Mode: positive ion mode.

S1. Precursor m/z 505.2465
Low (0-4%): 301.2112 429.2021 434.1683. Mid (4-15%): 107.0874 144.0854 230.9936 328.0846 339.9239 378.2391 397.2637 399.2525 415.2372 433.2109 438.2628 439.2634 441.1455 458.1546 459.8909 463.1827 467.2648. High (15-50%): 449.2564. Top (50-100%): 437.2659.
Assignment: Tentative composition C25H37N4O5S+. This scan alone may not settle the call. Much of the strong signal is not assigned to this ion. Elutes at 6.0 min.

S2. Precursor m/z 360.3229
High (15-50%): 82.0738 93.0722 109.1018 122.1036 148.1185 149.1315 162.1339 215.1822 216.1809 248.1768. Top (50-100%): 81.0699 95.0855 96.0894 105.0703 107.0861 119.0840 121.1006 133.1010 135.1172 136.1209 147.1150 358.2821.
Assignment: Tentative composition C22H43NNaO+. This ion alone may not settle the call. Elutes at 6.0 min.

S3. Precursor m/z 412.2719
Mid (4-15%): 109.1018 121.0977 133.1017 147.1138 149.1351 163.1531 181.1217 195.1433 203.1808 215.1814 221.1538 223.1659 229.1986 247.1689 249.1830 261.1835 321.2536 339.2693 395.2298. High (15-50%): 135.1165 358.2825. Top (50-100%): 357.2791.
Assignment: Tentative composition C22H38NO6+. This scan alone may not settle the call. Much of the strong signal is not assigned to this ion. Elutes at 6.0 min.

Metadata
Mass spectrometer: maXis
Time: 72 h anaerobic incubation
Medium: fecal culture medium with bile salts
Method: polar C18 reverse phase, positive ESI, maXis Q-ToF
Strain: Propionibacterium acnes HL037PA1
Extract: methanol
Run type: medium control
Title: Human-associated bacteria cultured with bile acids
